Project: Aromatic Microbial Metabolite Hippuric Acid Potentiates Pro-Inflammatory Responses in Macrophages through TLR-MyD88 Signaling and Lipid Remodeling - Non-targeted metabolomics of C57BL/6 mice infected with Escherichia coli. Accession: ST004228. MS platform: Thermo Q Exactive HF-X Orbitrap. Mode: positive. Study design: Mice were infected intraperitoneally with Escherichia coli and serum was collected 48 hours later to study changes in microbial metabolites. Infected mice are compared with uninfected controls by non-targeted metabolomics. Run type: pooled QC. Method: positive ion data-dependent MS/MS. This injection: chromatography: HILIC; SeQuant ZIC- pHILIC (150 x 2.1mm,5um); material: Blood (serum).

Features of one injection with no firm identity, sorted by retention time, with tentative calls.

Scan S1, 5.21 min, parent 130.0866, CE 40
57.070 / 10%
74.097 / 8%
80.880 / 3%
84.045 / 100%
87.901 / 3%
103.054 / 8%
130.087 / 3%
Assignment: C6H12NO2+; most likely C6H11NO2 as [M+H]+. No structure assigned. Likely class: Carboxylic acids and derivatives. Estimated probability 0.88. The spectrum may be mixed.
Possible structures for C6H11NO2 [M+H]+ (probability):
Pipecolic acid, O=C(O)C1CCCCN1, p=31%
none of these, p=69%
Peak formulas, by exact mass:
130.087: C6H12NO2+ (precursor)
84.045: C4H6NO+ (loss of C2H6O)
74.097: C4H12N+ (loss of C2O2)
57.070: C4H9+ (loss of C2H3NO2)

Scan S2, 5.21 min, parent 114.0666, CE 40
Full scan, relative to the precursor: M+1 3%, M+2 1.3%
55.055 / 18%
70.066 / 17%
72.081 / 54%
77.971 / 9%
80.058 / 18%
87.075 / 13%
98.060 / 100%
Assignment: Composition C4H8N3O+; not identified further. This scan alone may not settle the call. Some main peaks are unassigned, so the spectrum may be mixed.

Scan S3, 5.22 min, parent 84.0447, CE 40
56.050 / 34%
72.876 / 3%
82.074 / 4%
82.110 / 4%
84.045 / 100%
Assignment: C4H6NO+; most likely C4H5NO as [M+H]+. No structure assigned. Estimated probability 0.74. The spectrum may be mixed.
Peak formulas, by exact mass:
84.045: C4H6NO+ (precursor)
56.050: C3H6N+ (loss of CO)

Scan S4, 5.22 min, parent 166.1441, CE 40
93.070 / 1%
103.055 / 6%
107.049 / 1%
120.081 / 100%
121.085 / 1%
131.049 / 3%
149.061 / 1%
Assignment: No formula scored well. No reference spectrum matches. The spectrum may be mixed.

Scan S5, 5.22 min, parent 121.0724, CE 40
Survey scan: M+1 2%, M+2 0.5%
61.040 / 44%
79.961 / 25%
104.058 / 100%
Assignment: Best ion formula, uncertain: C2H9N4O2+.

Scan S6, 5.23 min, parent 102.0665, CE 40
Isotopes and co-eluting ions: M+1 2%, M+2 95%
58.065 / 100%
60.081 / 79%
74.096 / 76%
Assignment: Best ion formula, uncertain: C3H8N3O+. This scan alone may not settle the call.

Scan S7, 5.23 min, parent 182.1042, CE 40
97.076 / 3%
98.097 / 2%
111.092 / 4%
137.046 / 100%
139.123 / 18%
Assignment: C7H12N5O+; most likely C7H11N5O as [M+H]+. No structure assigned. Estimated probability 0.78.
Peak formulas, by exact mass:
137.046: C5H5N4O+ (loss of C2H7N)
111.092: C6H11N2+ (loss of CHN3O)

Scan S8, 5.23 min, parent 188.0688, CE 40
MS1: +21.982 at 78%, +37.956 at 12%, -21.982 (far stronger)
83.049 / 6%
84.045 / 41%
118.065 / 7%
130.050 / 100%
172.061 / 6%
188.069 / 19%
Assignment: Best ion formula, uncertain: C9H11NNaO2+. Another ion of the same compound would help confirm this. Some main peaks are unassigned, so the spectrum may be mixed.

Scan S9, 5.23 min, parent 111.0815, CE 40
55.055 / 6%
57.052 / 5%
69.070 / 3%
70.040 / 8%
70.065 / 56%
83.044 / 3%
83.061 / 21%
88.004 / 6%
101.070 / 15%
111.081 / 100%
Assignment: Fragments with one fitting formula: 69.070 C5H9+, 55.055 C4H7+. No formula scored well. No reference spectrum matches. The spectrum may be mixed.

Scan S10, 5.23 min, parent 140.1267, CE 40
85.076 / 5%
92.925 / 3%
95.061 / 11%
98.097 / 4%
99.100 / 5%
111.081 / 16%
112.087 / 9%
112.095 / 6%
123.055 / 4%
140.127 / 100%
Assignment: Composition C8H15N2+; not identified further. The selected precursor is its M+1 isotope peak.

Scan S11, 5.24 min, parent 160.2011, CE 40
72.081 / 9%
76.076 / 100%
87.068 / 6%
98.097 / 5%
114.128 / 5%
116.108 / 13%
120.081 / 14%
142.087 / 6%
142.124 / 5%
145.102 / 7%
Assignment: No formula scored well. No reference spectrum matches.

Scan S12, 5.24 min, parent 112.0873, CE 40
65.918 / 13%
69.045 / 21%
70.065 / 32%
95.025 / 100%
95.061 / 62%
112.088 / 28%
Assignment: Composition C5H10N3+; not identified further. Possibly formed in the source. Estimated probability 1.00. The spectrum may be mixed.
Peak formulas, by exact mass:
112.088: C5H10N3+ (precursor)
95.061: C5H7N2+ (loss of NH3)
70.065: C4H8N+ (loss of CH2N2)
69.045: C3H5N2+ (loss of C2H5N)

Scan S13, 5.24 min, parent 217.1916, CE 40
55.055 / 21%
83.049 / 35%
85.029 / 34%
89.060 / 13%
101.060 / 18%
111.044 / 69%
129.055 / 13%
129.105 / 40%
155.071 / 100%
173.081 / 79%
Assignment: Fragments with one fitting formula: 101.060 C5H9O2+, 89.060 C4H9O2+, 55.055 C4H7+. No formula scored well. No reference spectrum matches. The spectrum may be mixed.

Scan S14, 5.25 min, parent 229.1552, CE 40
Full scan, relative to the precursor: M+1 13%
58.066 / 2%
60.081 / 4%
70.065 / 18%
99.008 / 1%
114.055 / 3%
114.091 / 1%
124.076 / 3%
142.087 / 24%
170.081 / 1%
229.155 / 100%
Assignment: Likely Tmap, CC(C(=O)N1CCCC1C(=O)[O-])[N+](C)(C)C (C11H21N2O3, [M]+). Likely class: Carboxylic acids and derivatives. Estimated probability 0.70.
Possible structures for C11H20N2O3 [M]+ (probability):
Tmap, CC(C(=O)N1CCCC1C(=O)[O-])[N+](C)(C)C, p=70%
none of these, p=30%
Peak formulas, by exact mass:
229.155: C11H21N2O3+ (precursor)
170.081: C8H12NO3+ (loss of C3H9N)
142.087: C7H12NO2+ (loss of C4H9NO)
124.076: C7H10NO+
114.091: C6H12NO+
114.055: C5H8NO2+
99.008: C4H3O3+
70.065: C4H8N+ pyrrolinium (proline/pyrrolidine immonium)
60.081: C3H10N+ protonated trimethylamine
58.066: C3H8N+

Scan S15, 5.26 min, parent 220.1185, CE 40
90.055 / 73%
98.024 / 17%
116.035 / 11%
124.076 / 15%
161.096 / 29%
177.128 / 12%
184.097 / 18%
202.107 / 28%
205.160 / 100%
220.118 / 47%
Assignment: Likely pantothenic acid, CC(C)(CO)C(O)C(=O)NCCC(=O)O (C9H17NO5, [M+H]+). Estimated probability 0.72.
Possible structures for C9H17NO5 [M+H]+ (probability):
pantothenic acid, CC(C)(CO)C(O)C(=O)NCCC(=O)O, p=72%
CC(C)(CO)C(O)C(=O)OCCC(N)=O, p=5%
none of these, p=23%
Peak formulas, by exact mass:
220.118: C9H18NO5+ (precursor)
202.107: C9H16NO4+ (loss of H2O)
184.097: C9H14NO3+ (loss of 2 H2O)
124.076: C7H10NO+ (loss of C2H8O4)
116.035: C4H6NO3+ (*C(=O)NCCC(=O)O)
98.024: C4H4NO2+
90.055: C3H8NO2+
